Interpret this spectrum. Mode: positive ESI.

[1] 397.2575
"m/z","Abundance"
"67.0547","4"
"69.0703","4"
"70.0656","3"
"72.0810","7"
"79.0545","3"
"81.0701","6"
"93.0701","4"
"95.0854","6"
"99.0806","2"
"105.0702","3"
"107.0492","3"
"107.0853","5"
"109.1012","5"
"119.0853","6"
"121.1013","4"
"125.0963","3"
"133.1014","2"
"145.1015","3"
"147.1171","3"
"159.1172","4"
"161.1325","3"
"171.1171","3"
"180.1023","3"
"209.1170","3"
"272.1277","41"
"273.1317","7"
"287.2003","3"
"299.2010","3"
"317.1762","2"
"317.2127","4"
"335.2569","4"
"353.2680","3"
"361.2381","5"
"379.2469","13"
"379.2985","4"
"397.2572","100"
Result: Ion formula probably C20H38NaO6+. Observed at 3.6 min.

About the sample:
Sample origin: Mus musculus
Acquired on: Q Exactive
Preparation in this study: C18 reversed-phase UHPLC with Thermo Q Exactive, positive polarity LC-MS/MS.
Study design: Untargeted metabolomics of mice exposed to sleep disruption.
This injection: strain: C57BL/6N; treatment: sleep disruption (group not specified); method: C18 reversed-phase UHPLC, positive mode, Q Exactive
Dataset: ONR MouseStudy
